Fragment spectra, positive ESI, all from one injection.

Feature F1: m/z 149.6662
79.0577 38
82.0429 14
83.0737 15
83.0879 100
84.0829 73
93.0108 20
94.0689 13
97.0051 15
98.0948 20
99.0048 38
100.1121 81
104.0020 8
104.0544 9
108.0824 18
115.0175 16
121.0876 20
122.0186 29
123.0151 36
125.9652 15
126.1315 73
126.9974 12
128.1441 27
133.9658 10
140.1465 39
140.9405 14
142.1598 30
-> Unknown. Elutes at 2.2 min.

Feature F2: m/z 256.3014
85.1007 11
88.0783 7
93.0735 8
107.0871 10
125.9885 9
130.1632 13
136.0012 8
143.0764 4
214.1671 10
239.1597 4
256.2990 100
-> Best ion formula, uncertain: C17H38N+. This scan alone may not settle the call. Elutes at 3.2 min.

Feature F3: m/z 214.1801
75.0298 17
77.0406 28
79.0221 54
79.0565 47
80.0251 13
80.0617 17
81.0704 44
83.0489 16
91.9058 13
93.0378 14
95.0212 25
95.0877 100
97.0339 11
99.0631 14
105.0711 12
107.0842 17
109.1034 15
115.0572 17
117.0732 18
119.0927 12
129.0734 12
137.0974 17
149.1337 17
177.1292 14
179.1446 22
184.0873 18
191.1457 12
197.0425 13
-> Best ion formula, uncertain: C12H24NO2+. Much of the strong signal is not assigned to this ion. Elutes at 2.6 min.

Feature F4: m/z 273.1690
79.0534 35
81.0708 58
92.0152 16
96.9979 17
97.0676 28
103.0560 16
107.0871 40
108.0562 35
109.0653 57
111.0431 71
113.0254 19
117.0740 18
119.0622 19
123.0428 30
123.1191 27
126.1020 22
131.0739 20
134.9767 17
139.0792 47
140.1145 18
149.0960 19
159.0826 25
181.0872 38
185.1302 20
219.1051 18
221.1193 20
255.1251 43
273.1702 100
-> By mass alone: 107.0871 C8H11+, 81.0708 C6H9+. Elutes at 2.4 min.

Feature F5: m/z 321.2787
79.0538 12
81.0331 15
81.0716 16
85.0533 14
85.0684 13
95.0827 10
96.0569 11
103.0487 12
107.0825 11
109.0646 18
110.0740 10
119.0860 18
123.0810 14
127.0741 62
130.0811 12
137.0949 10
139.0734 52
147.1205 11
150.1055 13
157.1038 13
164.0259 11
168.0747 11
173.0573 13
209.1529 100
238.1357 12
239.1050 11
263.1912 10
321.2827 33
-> Best ion formula, uncertain: C21H37O2+. This scan alone may not settle the call. Elutes at 2.7 min.

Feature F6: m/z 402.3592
81.0715 5 C6H9+
85.0300 15 C4H5O2+
85.1026 3
95.0866 3
283.2651 100 C18H35O2+
284.2693 15
400.3427 4
402.3583 11 C23H48NO4+ precursor
-> Tentatively 2-hexadecanoyloxyethyl-bis(2-hydroxyethyl)-methylazanium, CCCCCCCCCCCCCCCC(=O)OCC[N+](C)(CCO)CCO or a related isomer (C23H48NO4, [M]+). Elutes at 3.0 min.
Chance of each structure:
  2-hexadecanoyloxyethyl-bis(2-hydroxyethyl)-methylazanium, CCCCCCCCCCCCCCCC(=O)OCC[N+](C)(CCO)CCO as [M]+: 68%
  2-[2-[2-(methylamino)ethoxy]ethoxy]ethyl hexadecanoate, CCCCCCCCCCCCCCCC(=O)OCCOCCOCCNC as [M+H]+: 3%
  other: 29%

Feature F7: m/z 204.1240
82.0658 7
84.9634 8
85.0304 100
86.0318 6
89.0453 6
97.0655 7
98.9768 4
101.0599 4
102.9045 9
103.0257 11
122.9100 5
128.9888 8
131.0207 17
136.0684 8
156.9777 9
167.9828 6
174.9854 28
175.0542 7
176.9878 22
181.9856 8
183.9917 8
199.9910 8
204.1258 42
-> Best ion formula, uncertain: C9H18NO4+. Much of the strong signal is not assigned to this ion. Elutes at 0.4 min.

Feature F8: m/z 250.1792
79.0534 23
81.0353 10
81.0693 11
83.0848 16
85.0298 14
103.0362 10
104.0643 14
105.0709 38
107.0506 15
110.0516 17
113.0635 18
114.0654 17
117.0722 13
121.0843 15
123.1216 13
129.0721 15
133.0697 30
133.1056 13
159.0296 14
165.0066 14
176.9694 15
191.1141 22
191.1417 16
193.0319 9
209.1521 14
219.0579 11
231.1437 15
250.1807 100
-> Composition C13H25NNaO2+; not identified further. This ion alone may not settle the call. Elutes at 2.6 min.

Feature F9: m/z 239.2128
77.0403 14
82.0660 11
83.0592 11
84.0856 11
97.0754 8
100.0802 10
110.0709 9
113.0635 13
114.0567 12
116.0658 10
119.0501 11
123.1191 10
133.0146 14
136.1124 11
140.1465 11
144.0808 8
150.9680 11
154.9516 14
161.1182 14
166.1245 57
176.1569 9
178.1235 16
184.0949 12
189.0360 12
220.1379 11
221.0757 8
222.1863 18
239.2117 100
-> Losses from the precursor: NH3 to 222.1863. By mass alone: 166.1245 C10H16NO+, 82.0660 C5H8N+. Formula candidates: C14H27N2O+, score 0.48. Elutes at 2.3 min.

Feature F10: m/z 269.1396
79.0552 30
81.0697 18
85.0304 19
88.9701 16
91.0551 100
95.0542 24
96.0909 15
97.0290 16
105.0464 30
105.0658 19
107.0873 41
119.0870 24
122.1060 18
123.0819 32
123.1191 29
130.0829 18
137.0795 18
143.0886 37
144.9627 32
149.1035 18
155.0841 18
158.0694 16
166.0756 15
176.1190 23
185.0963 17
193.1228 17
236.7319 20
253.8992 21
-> Best ion formula, uncertain: C14H21O5+. This scan alone may not settle the call. Much of the strong signal is not assigned to this ion. Elutes at 2.4 min.

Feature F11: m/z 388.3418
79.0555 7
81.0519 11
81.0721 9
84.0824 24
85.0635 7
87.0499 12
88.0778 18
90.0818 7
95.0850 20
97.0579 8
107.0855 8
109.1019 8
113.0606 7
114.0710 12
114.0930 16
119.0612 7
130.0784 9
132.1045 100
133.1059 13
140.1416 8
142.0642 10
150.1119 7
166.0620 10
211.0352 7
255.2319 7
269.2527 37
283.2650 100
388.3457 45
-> By mass alone: 150.1119 C6H16NO3+, 114.0930 C6H12NO+, 109.1019 C8H13+, 84.0824 C5H10N+, 79.0555 C6H7+. Elutes at 3.0 min.

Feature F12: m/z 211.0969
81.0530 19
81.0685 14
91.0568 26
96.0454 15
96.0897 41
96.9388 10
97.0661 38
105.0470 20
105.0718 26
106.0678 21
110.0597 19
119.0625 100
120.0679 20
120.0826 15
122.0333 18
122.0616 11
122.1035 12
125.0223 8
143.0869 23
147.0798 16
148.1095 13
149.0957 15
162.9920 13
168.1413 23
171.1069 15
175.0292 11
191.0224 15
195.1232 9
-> By mass alone: 143.0869 C11H11+, 97.0661 C6H9O+. Elutes at 2.4 min.

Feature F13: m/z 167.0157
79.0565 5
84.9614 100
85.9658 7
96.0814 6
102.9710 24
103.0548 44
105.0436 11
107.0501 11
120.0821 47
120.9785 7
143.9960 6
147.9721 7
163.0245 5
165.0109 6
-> Reads as inorganic or metal-containing ion. This scan alone may not settle the call. Elutes at 0.7 min.

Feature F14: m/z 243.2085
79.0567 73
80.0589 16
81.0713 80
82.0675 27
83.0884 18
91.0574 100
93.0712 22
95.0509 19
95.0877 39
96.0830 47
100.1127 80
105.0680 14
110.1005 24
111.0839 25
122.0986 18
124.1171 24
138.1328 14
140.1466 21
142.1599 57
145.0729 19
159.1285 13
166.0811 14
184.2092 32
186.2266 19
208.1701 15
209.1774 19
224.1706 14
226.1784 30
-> By mass alone: 142.1599 C9H20N+, 100.1127 C6H14N+, 93.0712 C7H9+, 81.0713 C6H9+. Elutes at 2.6 min.

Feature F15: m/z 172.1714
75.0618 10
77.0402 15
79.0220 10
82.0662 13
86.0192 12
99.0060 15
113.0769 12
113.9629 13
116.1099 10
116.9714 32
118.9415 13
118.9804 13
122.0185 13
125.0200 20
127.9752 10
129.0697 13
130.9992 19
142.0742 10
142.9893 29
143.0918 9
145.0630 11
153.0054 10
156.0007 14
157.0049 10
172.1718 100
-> Best ion formula, uncertain: C10H22NO+. This scan alone may not settle the call. Much of the strong signal is not assigned to this ion. Elutes at 2.8 min.

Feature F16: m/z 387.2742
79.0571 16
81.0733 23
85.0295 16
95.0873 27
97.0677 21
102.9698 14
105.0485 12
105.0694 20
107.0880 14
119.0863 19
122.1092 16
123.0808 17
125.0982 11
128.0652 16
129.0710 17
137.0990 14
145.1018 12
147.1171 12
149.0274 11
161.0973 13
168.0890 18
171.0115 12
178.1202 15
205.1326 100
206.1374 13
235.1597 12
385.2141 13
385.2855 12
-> Best ion formula, uncertain: C21H39O6+. Much of the strong signal is not assigned to this ion. Elutes at 2.5 min.

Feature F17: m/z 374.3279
81.0709 3
84.0820 3
85.0296 36 C4H5O2+
85.1025 4
86.0324 5
105.0708 4
107.0865 2
109.0667 2
197.1392 2
255.2336 100 C16H31O2+
256.2375 11
372.3159 4
374.3257 6 C21H44NO4+ precursor
-> Best ion formula, uncertain: C21H44NO4+. Elutes at 2.8 min.
Chance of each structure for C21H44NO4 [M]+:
  bis(2-hydroxyethyl)-methyl-(2-tetradecanoyloxyethyl)azanium, CCCCCCCCCCCCCC(=O)OCC[N+](C)(CCO)CCO: 10%
  other: 90%

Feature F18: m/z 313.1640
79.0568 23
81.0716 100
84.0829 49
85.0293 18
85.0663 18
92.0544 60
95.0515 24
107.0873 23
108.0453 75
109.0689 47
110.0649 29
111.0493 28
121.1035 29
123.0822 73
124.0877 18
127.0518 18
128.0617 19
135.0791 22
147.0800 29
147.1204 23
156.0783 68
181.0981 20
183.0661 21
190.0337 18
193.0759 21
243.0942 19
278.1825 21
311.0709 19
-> Best ion formula, uncertain: C16H25O6+. Much of the strong signal is not assigned to this ion. Elutes at 2.4 min.

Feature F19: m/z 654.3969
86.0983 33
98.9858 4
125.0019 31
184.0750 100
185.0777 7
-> Best ion formula, uncertain: C31H61NO11P+. This ion alone may not settle the call. Elutes at 3.0 min.

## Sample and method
Sample origin: Mus musculus
MS platform: maXis
Run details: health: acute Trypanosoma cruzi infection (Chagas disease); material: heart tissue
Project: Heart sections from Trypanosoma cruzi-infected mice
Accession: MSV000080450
